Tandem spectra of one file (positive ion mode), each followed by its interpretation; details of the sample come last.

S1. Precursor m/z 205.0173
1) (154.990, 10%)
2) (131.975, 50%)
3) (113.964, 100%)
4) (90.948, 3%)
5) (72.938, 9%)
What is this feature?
Likely inorganic or metal-containing ion. Estimated probability 0.80. It comes off at 8.3 min.

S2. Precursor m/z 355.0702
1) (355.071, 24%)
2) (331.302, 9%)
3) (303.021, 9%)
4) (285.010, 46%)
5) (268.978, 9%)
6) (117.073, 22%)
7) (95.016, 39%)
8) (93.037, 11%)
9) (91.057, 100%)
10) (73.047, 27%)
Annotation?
Likely siloxane background ion. This scan alone may not settle the call. Estimated probability 0.93. It comes off at 8.3 min.

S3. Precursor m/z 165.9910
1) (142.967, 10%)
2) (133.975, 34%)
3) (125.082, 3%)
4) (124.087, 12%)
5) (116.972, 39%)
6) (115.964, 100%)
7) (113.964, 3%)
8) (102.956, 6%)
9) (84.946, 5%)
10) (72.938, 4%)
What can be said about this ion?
Likely inorganic or metal-containing ion. Estimated probability 0.80. It comes off at 8.3 min.

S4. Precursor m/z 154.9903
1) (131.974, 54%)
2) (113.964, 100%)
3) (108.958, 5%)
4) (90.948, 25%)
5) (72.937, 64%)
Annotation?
Likely inorganic or metal-containing ion. Estimated probability 0.80. It comes off at 8.3 min.

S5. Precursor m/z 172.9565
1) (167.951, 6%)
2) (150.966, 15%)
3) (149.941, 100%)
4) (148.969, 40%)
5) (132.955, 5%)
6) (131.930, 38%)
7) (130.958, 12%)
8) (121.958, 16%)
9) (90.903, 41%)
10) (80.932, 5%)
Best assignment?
Likely inorganic or metal-containing ion. Estimated probability 0.80. It comes off at 8.4 min.

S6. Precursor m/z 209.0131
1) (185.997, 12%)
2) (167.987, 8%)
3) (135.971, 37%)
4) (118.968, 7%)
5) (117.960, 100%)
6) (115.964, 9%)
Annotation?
Likely inorganic or metal-containing ion. Estimated probability 0.80. It comes off at 8.4 min.

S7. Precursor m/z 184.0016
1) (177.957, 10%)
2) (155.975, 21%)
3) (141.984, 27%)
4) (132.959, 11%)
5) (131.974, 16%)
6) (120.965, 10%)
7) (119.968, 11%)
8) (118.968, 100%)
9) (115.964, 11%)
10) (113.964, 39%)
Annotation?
Likely inorganic or metal-containing ion. Estimated probability 0.80. It comes off at 8.5 min.

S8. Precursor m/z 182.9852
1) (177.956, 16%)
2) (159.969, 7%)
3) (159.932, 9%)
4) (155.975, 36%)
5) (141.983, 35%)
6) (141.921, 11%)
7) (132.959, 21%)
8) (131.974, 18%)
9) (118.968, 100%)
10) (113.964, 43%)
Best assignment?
Likely inorganic or metal-containing ion. Estimated probability 0.80. It comes off at 8.5 min.

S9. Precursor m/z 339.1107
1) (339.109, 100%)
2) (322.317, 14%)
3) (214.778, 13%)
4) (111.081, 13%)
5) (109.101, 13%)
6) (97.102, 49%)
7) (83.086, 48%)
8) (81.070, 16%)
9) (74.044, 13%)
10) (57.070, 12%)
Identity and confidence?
Candidate ion formulas, none certain: C13H23O8S+ (69% of fragment height). The first would be C13H22O8S as [M+H]+. If C13H23O8S+: peaks explained: 111.081 C7H11O+, 109.101 C8H13+, 97.102 C7H13+, 83.086 C6H11+, 81.070 C6H9+, 57.070 C4H9+. It comes off at 8.5 min.

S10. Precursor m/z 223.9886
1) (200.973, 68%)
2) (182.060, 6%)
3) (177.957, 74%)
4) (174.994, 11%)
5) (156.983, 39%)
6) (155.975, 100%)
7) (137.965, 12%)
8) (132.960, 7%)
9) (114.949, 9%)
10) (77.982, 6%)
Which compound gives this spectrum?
Likely inorganic or metal-containing ion. Estimated probability 0.80. It comes off at 8.6 min.

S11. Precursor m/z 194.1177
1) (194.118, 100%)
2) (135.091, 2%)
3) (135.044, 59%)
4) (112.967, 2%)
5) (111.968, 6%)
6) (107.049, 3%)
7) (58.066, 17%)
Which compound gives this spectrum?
[M]+ of C11H16NO2; a weak lead is (4-carboxyphenyl)methyl-trimethylazanium, C[N+](C)(C)Cc1ccc(C(=O)O)cc1 or something close to it. Estimated probability 0.52. It comes off at 8.6 min.
Peak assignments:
194.118 = precursor
135.044 = C8H7O2+ (C3H9N lost)
107.049 = C7H7O+ (C4H9NO lost)
58.066 = C3H8N+
Ranked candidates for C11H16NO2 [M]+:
0.49 (4-carboxyphenyl)methyl-trimethylazanium, C[N+](C)(C)Cc1ccc(C(=O)O)cc1
0.06 (3-carboxyphenyl)methyl-trimethylazanium, C[N+](C)(C)Cc1cccc(C(=O)O)c1
0.45 none of these

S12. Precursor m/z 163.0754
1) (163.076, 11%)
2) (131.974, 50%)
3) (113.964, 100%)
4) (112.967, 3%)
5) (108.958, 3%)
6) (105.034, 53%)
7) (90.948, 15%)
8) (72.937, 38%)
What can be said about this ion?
Composition C10H11O2+; not identified further. Much of the strong signal is not assigned to this ion. It comes off at 8.6 min.

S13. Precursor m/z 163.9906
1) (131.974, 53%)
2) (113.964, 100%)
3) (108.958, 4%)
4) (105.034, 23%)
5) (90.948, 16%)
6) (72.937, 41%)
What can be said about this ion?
Likely inorganic or metal-containing ion. Estimated probability 0.80. It comes off at 8.6 min.

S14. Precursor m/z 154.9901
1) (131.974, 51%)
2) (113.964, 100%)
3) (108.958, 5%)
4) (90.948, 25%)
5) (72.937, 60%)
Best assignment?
Likely inorganic or metal-containing ion. Estimated probability 0.80. It comes off at 8.8 min.

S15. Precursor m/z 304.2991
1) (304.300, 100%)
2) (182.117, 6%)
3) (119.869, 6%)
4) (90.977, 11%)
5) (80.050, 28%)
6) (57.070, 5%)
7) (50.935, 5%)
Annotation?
Likely Cetylpyridinium, CCCCCCCCCCCCCCCC[n+]1ccccc1 or a close isomer (C21H38N, [M]+). Likely class: Pyridines and derivatives. Estimated probability 0.82. It comes off at 8.9 min.
Peak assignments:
304.300 = precursor
80.050 = C5H6N+
57.070 = C4H9+
Ranked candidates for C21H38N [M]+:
0.45 Cetylpyridinium, CCCCCCCCCCCCCCCC[n+]1ccccc1
0.55 none of these

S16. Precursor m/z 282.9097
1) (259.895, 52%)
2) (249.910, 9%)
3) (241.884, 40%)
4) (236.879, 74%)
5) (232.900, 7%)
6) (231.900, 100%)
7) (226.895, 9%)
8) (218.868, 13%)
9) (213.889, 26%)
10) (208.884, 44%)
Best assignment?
Likely inorganic or metal-containing ion. Estimated probability 0.80. It comes off at 8.9 min.

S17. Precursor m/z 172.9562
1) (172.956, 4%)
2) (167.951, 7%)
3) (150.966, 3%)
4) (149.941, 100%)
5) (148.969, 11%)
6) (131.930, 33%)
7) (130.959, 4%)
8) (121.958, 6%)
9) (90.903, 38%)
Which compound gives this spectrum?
Likely inorganic or metal-containing ion. Estimated probability 0.80. It comes off at 8.9 min.

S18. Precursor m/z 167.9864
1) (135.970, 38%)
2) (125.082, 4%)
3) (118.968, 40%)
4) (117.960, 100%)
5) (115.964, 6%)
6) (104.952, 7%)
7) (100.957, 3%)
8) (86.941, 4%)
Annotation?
Likely inorganic or metal-containing ion. Estimated probability 0.80. It comes off at 9.0 min.

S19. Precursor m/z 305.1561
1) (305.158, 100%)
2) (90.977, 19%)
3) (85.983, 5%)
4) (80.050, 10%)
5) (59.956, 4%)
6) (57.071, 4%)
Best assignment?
Unknown. It comes off at 9.0 min.

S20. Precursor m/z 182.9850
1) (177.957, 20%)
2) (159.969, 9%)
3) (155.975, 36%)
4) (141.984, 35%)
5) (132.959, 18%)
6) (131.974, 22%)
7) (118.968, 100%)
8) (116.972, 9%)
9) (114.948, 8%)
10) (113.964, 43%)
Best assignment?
Likely inorganic or metal-containing ion. Estimated probability 0.80. It comes off at 9.0 min.

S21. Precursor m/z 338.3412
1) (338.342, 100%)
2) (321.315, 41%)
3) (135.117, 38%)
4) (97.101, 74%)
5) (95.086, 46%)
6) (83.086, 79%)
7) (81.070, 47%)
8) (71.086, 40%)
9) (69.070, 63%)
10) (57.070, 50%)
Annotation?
Likely formula C22H43NO ([M+H]+, ion C22H44NO+). Likely class: Fatty Acyls. Estimated probability 0.95. It comes off at 9.0 min.
Peak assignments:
338.342 = precursor
321.315 = C22H41O+ (NH3 lost)
135.117 = C10H15+
97.101 = C7H13+
95.086 = C7H11+
83.086 = C6H11+
81.070 = C6H9+
71.086 = C5H11+
69.070 = C5H9+
57.070 = C4H9+

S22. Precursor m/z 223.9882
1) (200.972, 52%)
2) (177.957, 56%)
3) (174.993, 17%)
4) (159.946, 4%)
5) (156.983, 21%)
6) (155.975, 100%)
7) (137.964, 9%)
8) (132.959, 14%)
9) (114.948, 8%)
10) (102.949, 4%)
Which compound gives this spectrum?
Likely inorganic or metal-containing ion. Estimated probability 0.80. It comes off at 9.1 min.

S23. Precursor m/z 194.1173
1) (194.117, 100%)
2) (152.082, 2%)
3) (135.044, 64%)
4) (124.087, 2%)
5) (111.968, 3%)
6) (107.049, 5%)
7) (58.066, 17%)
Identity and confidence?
[M]+ of C11H16NO2; a weak lead is (4-carboxyphenyl)methyl-trimethylazanium, C[N+](C)(C)Cc1ccc(C(=O)O)cc1 or something close to it. Estimated probability 0.52. It comes off at 9.1 min.
Peak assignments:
194.117 = precursor
135.044 = C8H7O2+ (C3H9N lost)
107.049 = C7H7O+ (C4H9NO lost)
58.066 = C3H8N+
Ranked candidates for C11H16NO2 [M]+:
0.48 (4-carboxyphenyl)methyl-trimethylazanium, C[N+](C)(C)Cc1ccc(C(=O)O)cc1
0.06 (3-carboxyphenyl)methyl-trimethylazanium, C[N+](C)(C)Cc1cccc(C(=O)O)c1
0.46 none of these

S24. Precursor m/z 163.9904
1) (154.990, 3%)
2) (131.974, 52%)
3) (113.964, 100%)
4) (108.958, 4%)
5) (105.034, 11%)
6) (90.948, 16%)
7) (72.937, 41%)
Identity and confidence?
Likely inorganic or metal-containing ion. Estimated probability 0.80. It comes off at 9.2 min.

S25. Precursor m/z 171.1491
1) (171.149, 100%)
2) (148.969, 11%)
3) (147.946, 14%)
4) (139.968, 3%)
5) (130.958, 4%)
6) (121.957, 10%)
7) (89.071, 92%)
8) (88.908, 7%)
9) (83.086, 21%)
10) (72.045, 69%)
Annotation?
Tentatively 3-Cyclohexyl-1,1-dimethylurea, CN(C)C(=O)NC1CCCCC1 (C9H18N2O, [M+H]+). Estimated probability 0.70. It comes off at 9.2 min.
Peak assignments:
171.149 = precursor
89.071 = C3H9N2O+ (C6H10 lost)
83.086 = C6H11+ (C3H8N2O lost)
72.045 = C3H6NO+ (C6H13N lost)
Ranked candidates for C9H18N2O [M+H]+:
0.70 3-Cyclohexyl-1,1-dimethylurea, CN(C)C(=O)NC1CCCCC1
0.30 none of these

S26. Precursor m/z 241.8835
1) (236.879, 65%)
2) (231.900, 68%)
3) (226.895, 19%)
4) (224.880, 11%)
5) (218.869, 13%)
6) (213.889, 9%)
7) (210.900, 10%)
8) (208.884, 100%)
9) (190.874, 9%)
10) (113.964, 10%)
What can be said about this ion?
Likely inorganic or metal-containing ion. Estimated probability 0.80. It comes off at 9.3 min.

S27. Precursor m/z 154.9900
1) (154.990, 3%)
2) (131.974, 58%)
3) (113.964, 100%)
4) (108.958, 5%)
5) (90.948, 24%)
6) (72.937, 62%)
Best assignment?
Likely inorganic or metal-containing ion. Estimated probability 0.80. It comes off at 9.3 min.

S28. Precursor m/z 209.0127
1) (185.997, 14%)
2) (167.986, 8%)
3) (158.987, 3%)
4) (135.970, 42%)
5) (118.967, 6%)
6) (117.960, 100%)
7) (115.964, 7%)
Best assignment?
Likely inorganic or metal-containing ion. Estimated probability 0.80. It comes off at 9.4 min.

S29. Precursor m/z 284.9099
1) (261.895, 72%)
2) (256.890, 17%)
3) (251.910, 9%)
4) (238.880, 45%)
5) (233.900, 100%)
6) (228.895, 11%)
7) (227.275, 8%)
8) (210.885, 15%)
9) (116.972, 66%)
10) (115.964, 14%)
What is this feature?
Likely inorganic or metal-containing ion. Estimated probability 0.80. It comes off at 9.5 min.

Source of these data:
MS platform: Q Exactive
Study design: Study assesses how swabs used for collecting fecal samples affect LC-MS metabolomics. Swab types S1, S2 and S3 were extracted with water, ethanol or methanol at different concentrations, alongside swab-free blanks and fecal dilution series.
Method: C18 RP-UHPLC Q Exactive positive
Run type: blank
Data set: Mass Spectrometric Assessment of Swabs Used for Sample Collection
